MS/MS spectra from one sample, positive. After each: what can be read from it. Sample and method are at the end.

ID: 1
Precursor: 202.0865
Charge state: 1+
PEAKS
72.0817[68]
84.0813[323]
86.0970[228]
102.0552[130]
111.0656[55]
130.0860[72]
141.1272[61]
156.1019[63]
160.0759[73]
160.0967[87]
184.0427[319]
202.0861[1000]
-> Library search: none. No formula scored well. Losses from the precursor: C2H2O to 160.0759. Retention 1.0 min.

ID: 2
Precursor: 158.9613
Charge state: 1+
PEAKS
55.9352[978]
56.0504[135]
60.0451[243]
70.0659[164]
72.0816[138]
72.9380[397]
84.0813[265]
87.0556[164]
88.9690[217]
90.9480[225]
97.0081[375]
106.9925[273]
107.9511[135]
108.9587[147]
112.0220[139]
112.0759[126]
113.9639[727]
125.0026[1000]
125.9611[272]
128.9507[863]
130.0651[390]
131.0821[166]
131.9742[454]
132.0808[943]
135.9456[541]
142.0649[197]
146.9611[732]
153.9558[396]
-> Likely inorganic or metal-containing ion. Retention 0.8 min.

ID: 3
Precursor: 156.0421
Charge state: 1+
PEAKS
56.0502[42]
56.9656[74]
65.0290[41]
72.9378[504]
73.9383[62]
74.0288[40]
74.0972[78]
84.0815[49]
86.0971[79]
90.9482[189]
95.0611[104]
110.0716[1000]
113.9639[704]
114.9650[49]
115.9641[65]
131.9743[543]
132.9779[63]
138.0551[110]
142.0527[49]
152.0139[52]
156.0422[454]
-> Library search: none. No formula scored well. Retention 0.9 min.

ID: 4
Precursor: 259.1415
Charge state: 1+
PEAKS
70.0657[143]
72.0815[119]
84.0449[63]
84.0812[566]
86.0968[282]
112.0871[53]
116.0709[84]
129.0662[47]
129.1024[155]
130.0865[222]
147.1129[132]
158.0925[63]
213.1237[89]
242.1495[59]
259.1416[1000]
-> Likely formula C13H20N2O2 ([M+Na]+, ion C13H20N2NaO2+). This ion alone may not settle the call. Retention 0.8 min.
Peak assignments: 70.0657: C4H8N+ | 72.0815: C4H10N+ | 84.0449: C4H6NO+ | 84.0812: C5H10N+ | 86.0968: C5H12N+ | 116.0709: C5H10NO2+ | 129.0662: C5H9N2O2+ | 129.1024: C6H13N2O+ | 130.0865: C6H12NO2+ | 147.1129: C6H15N2O2+ | 259.1416: precursor

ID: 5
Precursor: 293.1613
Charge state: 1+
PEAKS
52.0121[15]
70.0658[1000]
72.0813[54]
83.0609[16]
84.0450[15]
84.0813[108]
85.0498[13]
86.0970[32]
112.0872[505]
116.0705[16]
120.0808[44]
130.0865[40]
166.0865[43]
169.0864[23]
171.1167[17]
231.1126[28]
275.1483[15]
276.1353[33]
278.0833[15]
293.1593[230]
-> Tentative composition C14H21N4O3+. Retention 0.8 min.
Peak assignments: 70.0658: C4H8N+ | 72.0813: C4H10N+ | 84.0813: C5H10N+ | 112.0872: C5H10N3+ | 120.0808: C8H10N+ | 166.0865: C9H12NO2+ | 293.1593: precursor

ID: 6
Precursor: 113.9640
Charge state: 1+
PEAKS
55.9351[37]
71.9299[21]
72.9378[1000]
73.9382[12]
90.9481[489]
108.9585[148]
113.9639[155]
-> Likely iron adduct ion: FeC2H4NO+. Retention 1.0 min.

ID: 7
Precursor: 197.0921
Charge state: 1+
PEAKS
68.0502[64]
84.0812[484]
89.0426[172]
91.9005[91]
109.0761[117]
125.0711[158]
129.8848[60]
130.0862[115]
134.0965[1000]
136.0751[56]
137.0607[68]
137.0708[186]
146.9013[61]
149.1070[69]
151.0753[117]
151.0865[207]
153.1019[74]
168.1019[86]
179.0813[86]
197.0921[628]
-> Composition C9H13N2O3+; not identified further. Retention 1.0 min.

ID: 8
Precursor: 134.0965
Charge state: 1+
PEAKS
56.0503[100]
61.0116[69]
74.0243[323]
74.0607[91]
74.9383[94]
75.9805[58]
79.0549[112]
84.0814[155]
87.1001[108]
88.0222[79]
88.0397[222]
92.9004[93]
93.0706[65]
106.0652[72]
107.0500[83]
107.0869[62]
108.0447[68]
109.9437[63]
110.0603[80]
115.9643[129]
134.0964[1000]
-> Composition C9H12N+; not identified further. May be an in-source fragment. Retention 0.7 min.

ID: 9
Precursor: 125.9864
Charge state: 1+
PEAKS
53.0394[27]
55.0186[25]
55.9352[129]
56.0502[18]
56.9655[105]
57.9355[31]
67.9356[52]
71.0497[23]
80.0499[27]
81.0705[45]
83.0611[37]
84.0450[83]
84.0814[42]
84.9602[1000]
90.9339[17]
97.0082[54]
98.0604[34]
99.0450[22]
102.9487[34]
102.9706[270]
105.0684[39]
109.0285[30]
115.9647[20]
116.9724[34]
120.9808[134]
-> Likely calcium adduct ion: CaC3H4NO2+. Retention 0.8 min.

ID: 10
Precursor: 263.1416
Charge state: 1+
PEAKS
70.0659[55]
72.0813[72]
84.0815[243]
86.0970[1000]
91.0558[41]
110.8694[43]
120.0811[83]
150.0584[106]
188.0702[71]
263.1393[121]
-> [M+H]+ of C11H22N2O3S; probably Leu-met, CSCCC(NC(=O)C(N)CC(C)C)C(=O)O or a near isomer. Likely class: Carboxylic acids and derivatives. Retention 0.9 min.
Structure candidates for C11H22N2O3S [M+H]+, most likely first: Leu-met, CSCCC(NC(=O)C(N)CC(C)C)C(=O)O (0.18) | H-Ile-Met-OH, CCC(C)C(N)C(=O)NC(CCSC)C(=O)O (0.10) | something else (0.72)
Peak assignments: 70.0659: C4H8N+ | 72.0813: C4H10N+ | 84.0815: C5H10N+ | 86.0970: C5H12N+ | 120.0811: C8H10N+ | 150.0584: C5H12NO2S+

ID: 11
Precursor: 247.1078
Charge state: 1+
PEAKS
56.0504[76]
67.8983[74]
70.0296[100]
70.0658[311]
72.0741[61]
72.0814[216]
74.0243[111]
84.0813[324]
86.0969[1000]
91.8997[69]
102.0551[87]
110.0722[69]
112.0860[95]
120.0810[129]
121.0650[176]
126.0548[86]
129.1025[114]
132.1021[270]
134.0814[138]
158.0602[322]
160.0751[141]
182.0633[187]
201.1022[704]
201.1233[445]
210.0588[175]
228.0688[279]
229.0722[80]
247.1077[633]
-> Tentative composition C13H15N2O3+. Retention 0.8 min.

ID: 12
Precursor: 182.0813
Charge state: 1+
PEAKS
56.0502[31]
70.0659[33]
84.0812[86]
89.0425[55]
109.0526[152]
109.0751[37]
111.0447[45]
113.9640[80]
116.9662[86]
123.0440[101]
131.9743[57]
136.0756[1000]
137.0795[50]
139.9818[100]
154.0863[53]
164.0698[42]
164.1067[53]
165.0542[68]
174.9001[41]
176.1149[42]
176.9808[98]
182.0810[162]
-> [M+H]+ of C9H11NO3, probably 2-(4-hydroxyanilino)propanoic acid, CC(Nc1ccc(O)cc1)C(=O)O. Likely class: Carboxylic acids and derivatives. Retention 0.9 min.
Structure candidates for C9H11NO3 [M+H]+, most likely first: 2-(4-hydroxyanilino)propanoic acid, CC(Nc1ccc(O)cc1)C(=O)O (0.71) | something else (0.29)
Peak assignments: 84.0812: C5H10N+ | 109.0526: C6H7NO+• | 111.0447: C6H7O2+ | 123.0440: C7H7O2+ | 136.0756: C8H10NO+ | 154.0863: C8H12NO2+ | 165.0542: C9H9O3+ | 182.0810: precursor

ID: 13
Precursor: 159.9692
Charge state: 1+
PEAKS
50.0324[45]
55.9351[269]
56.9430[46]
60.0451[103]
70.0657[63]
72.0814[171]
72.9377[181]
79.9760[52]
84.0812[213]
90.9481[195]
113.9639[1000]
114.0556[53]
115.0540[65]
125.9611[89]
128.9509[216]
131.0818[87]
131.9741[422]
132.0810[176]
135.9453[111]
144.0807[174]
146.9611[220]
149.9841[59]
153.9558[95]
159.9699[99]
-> Likely inorganic or metal-containing ion. Retention 0.8 min.

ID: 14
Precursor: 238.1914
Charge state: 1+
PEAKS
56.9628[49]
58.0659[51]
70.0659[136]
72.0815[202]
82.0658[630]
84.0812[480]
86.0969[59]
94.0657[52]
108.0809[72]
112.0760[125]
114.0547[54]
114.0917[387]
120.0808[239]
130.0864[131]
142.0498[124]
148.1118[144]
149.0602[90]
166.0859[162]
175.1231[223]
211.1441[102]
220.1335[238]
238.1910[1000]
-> Tentative composition C13H24N3O+. Retention 1.0 min.
Structure candidates for C13H23N3O [M+H]+, most likely first: N-cyclohexyl-N'-(2-(4-morpholinyl)ethyl)carbodiimide, C(=NCCN1CCOCC1)=NC1CCCCC1 (0.48) | something else (0.52)
Peak assignments: 58.0659: C3H8N+ | 70.0659: C4H8N+ | 72.0815: C4H10N+ | 82.0658: C5H8N+ | 84.0812: C5H10N+ | 86.0969: C5H12N+ | 94.0657: C6H8N+ | 108.0809: C7H10N+ | 112.0760: C6H10NO+ | 114.0917: C6H12NO+ | 120.0808: C8H10N+ | 148.1118: C10H14N+ | 175.1231: C11H15N2+ | 238.1910: precursor

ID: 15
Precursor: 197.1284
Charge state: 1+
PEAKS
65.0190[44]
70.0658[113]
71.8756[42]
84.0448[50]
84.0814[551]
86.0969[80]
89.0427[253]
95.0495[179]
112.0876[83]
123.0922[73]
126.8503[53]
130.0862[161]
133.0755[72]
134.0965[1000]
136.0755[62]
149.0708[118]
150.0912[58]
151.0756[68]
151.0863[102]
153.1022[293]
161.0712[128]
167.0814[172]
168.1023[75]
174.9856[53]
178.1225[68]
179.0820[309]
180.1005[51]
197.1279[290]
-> Tentative composition C10H17N2O2+. Retention 0.8 min.
Structure candidates for C10H16N2O2 [M+H]+, most likely first: alpha-Amino-1H-pyrrole-1-hexanoic acid, NC(CCCCn1cccc1)C(=O)O (0.15) | Amyclenomycin, NC1C=CC(CCC(N)C(=O)O)C=C1 (0.05) | something else (0.80)
Peak assignments: 70.0658: C4H8N+ | 84.0448: C4H6NO+ | 84.0814: C5H10N+ | 86.0969: C5H12N+ | 95.0495: C6H7O+ | 123.0922: C7H11N2+ | 130.0862: C6H12NO2+ | 133.0755: C8H9N2+ | 134.0965: C9H12N+ | 136.0755: C8H10NO+ | 149.0708: C8H9N2O+ | 150.0912: C9H12NO+ | 151.0756: C9H11O2+ | 151.0863: C8H11N2O+ | 153.1022: C8H13N2O+ | 167.0814: C8H11N2O2+ | 168.1023: C9H14NO2+ | 197.1279: precursor

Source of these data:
Organism: Rattus norvegicus
Instrument: Q Exactive
Study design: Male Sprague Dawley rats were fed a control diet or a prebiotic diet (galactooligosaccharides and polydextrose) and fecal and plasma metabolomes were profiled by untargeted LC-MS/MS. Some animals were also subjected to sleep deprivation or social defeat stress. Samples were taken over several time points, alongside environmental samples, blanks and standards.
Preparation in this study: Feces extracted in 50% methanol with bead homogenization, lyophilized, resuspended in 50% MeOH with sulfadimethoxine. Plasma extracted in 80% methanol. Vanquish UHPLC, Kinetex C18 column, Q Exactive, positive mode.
Extract: methanol-water methanol-water (1:1)
Latitude and longitude as deposited: 42.06 N, 87.67 W
Strain: Sprague Dawley
Treatment: control diet
Method: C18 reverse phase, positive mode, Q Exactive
Time: time point 1
Material: feces
Project: ONR Primary - Stool and Plasma
